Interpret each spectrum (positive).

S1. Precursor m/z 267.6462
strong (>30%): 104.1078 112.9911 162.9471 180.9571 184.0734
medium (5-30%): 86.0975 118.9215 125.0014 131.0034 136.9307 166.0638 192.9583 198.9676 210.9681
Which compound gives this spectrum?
Not annotated. Elutes at 389 s.

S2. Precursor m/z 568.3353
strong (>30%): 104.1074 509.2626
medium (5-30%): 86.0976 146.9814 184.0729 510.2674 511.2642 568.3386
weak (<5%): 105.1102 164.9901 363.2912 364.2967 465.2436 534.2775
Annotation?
Ion formula probably C28H52NNaO7P+. Elutes at 390 s.

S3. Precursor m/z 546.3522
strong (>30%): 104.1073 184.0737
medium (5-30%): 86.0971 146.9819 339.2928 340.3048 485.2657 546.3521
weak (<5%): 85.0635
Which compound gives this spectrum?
Tentatively the lipid LPC 20:3 (C28H52NO7P, [M+H]+). Elutes at 393 s.
Peaks:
86.0971 = C5H12N+
104.1073 = C5H14NO+
339.2928 = C21H39O3+
546.3521 = precursor

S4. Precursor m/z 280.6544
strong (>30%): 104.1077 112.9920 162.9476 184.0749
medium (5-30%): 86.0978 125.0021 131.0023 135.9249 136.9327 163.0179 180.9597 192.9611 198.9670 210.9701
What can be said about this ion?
Reads as inorganic or metal-containing ion. Elutes at 399 s.

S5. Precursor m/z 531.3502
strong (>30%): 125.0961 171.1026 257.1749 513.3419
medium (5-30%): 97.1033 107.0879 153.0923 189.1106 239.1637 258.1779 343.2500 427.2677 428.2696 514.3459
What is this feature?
Ion formula probably C28H51O9+. Elutes at 403 s.
Structure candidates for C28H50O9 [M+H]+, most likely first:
CC(C)(CO)COC(=O)CCCCCCCC(=O)OCC(C)(C)COC(=O)CCCCCCCC(=O)O (in silico): 10%
something else: 90%
Peaks:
125.0961 = C8H13O+
153.0923 = C9H13O2+
171.1026 = C9H15O3+
239.1637 = C14H23O3+
257.1749 = C14H25O4+
343.2500 = C19H35O5+
513.3419 = C28H49O8+ (loss of H2O)

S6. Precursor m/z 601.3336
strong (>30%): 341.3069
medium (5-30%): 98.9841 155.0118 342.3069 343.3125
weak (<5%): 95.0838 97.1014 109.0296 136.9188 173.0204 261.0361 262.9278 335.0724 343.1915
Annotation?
Probably LPI 18:0, C27H53O12P, as [M+H]+. Elutes at 412 s.
Peaks:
98.9841 = H4O4P+
155.0118 = C3H8O5P+
341.3069 = C21H41O3+

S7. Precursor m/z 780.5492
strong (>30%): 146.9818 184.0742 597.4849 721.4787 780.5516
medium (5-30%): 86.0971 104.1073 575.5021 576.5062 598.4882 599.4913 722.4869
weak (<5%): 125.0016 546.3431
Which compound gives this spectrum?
Ion formula probably C42H80NNaO8P+. Class: Glycerophospholipids. Elutes at 424 s.
Peaks:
86.0971 = C5H12N+
104.1073 = C5H14NO+
146.9818 = C2H5NaO4P+
721.4787 = C39H71NaO8P+ (loss of C3H9N)
722.4869 = C39H72NaO8P+•
780.5516 = precursor

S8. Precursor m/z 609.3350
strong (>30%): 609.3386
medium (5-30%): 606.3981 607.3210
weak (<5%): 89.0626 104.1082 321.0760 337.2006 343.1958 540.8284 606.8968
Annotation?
Ion formula probably C34H50NaO8+. Another ion of the same compound would help confirm this. Elutes at 447 s.

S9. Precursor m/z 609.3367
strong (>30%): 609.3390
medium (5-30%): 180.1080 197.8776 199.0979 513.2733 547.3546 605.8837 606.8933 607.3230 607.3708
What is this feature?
Ion formula C34H50NaO8+; adduct and structure open. Another ion of the same compound would help confirm this. Elutes at 449 s.

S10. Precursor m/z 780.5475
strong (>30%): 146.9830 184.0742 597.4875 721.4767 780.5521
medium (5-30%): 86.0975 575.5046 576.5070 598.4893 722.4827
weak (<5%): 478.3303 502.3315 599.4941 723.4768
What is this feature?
Ion formula probably C42H80NNaO8P+. Class: Glycerophospholipids. Elutes at 455 s.
Peaks:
86.0975 = C5H12N+
146.9830 = C2H5NaO4P+
721.4767 = C39H71NaO8P+ (loss of C3H9N)
780.5521 = precursor

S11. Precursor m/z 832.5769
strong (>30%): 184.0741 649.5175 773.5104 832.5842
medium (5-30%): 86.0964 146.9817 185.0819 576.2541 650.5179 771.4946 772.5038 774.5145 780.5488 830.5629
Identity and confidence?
Ion formula probably C46H84NNaO8P+. Class: Glycerophospholipids. Elutes at 462 s.
Peaks:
86.0964 = C5H12N+
146.9817 = C2H5NaO4P+
185.0819 = C9H13O4+
773.5104 = C43H75NaO8P+ (loss of C3H9N)
832.5842 = precursor

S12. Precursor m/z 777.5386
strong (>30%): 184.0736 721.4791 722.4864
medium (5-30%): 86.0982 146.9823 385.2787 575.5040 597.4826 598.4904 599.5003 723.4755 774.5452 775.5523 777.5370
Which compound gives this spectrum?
Mass differences fit C4H8 to 721.4791, C6H12O6 to 597.4826. Elutes at 467 s.

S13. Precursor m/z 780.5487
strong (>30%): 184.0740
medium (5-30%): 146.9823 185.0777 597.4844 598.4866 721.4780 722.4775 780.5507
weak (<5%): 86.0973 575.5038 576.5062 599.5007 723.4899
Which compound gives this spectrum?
Ion formula probably C42H80NNaO8P+. Class: Glycerophospholipids. Elutes at 486 s.
Peaks:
146.9823 = C2H5NaO4P+
721.4780 = C39H71NaO8P+ (loss of C3H9N)
722.4775 = C38H70NNaO8P+ (loss of C4H10)
780.5507 = precursor

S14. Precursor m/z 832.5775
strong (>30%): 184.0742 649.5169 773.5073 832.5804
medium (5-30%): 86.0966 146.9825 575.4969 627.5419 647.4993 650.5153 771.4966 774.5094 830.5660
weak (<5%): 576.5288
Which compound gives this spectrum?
Ion formula probably C46H84NNaO8P+. Class: Glycerophospholipids. Elutes at 494 s.
Peaks:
86.0966 = C5H12N+
146.9825 = C2H5NaO4P+
832.5804 = precursor

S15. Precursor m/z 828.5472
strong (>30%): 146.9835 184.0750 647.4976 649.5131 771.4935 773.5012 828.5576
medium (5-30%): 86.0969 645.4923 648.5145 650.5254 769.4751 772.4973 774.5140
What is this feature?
Ion formula probably C46H80NNaO8P+. Class: Glycerophospholipids. Elutes at 504 s.
Peaks:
86.0969 = C5H12N+
146.9835 = C2H5NaO4P+
650.5254 = C37H74NNaO4P+
771.4935 = C43H73NaO8P+ (loss of C3H7N)
773.5012 = C42H73NNaO8P+•
828.5576 = precursor

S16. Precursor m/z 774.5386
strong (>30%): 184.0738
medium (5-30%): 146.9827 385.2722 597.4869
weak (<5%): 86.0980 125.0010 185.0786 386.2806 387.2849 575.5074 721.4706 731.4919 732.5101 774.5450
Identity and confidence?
Ion formula probably C45H77NO7P+. Class: Glycerophospholipids. This scan alone may not settle the call. Elutes at 519 s.
Peaks:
385.2722 = C18H42O6P+
774.5450 = precursor

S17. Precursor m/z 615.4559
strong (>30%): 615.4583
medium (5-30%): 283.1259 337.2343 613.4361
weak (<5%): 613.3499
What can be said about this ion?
Ion formula probably C36H64NaO6+. This scan alone may not settle the call. Elutes at 521 s.

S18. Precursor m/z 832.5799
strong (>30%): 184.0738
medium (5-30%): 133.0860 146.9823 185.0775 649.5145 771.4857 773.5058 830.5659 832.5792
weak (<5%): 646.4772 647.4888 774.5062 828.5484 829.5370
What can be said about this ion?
Ion C48H83NO8P+, likely [M+H]+ of C48H82NO8P; structure open. Class: Glycerophospholipids. Elutes at 526 s.

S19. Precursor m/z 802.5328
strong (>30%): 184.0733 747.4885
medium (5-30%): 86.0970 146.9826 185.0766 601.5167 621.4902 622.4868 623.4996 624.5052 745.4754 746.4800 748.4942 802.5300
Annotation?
Probably PC 38:8, C46H76NO8P, as [M+H]+. Elutes at 535 s.
Peaks:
86.0970 = C5H12N+
745.4754 = C42H68NO8P+•
747.4885 = C42H70NO8P+•

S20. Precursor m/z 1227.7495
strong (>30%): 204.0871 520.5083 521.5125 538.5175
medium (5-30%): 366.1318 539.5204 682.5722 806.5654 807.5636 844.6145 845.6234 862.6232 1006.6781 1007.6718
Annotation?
Ion formula C60H111N2O23+; adduct and structure open. This scan alone may not settle the call. Elutes at 537 s.

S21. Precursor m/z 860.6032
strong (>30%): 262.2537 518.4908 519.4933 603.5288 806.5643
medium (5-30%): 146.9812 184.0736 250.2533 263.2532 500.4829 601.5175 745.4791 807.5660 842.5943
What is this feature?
Ion formula C46H86NO13+; adduct and structure open. Class: Sphingolipids. This scan alone may not settle the call. Elutes at 543 s.
Peaks:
146.9812 = C3HNO6+•
250.2533 = C17H32N+
262.2537 = C18H32N+
603.5288 = C38H69NO4+•
745.4791 = C39H69O13+
806.5643 = C42H80NO13+ (loss of C4H6)

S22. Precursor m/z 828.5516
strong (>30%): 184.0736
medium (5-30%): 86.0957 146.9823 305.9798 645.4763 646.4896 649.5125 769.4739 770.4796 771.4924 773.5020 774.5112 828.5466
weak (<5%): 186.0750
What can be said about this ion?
Ion formula probably C46H80NNaO8P+. Class: Glycerophospholipids. Elutes at 544 s.
Peaks:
86.0957 = C5H12N+
146.9823 = C2H5NaO4P+
186.0750 = C6H13NNaO4+
770.4796 = C42H70NNaO8P+ (loss of C4H10)
771.4924 = C43H73NaO8P+ (loss of C3H7N)
773.5020 = C42H73NNaO8P+•
828.5466 = precursor

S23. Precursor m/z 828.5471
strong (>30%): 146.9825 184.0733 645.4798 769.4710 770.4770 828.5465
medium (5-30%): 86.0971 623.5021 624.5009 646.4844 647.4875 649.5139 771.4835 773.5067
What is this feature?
Fragments with one fitting formula: 86.0971 C5H12N+. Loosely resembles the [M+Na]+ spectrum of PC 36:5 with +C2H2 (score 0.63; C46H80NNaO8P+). Elutes at 547 s.

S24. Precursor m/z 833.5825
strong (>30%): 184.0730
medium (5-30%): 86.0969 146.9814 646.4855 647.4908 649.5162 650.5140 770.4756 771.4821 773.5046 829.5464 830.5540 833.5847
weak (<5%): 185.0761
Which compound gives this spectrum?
Tentatively the lipid PC 40:7 (C48H82NO8P, [M+H]+). What was isolated is the M+1 isotope of that ion. Elutes at 547 s.

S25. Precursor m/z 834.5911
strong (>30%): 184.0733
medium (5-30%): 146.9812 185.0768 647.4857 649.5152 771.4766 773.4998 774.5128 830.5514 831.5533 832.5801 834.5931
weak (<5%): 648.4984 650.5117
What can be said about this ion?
Probably PC 40:6, C48H84NO8P, as [M+H]+. Elutes at 553 s.
Peaks:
647.4857 = C39H68O5P+
648.4984 = C35H71NO7P+
650.5117 = C35H73NO7P+

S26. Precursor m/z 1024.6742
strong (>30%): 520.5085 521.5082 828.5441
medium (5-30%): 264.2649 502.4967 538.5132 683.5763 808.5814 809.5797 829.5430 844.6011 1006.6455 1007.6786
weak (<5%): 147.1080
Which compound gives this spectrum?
Ion formula C52H98NO18+; adduct and structure open. Some main peaks are unassigned, so the spectrum may be mixed. Elutes at 554 s.

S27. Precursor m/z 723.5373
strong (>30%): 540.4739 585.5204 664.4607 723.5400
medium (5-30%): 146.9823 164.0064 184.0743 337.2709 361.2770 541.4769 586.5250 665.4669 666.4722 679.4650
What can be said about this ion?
Ion formula C39H77N2NaO6P+; adduct and structure open. This scan alone may not settle the call. Elutes at 561 s.

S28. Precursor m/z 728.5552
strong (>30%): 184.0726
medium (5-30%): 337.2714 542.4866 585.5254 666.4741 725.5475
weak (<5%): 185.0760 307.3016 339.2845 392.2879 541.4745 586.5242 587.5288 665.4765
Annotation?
Ion formula C41H79NO7P+; adduct and structure open. This scan alone may not settle the call. Elutes at 562 s.

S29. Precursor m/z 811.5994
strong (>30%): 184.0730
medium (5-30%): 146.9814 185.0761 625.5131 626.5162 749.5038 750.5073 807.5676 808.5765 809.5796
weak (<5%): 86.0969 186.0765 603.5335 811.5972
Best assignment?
Probably PC 38:4, C46H84NO8P, as [M+H]+. What was isolated is the M+1 isotope of that ion. Elutes at 564 s.

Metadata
Source: Homo sapiens
Instrument: maXis
Clinical group: inflammatory bowel disease
Material: blood serum
Project: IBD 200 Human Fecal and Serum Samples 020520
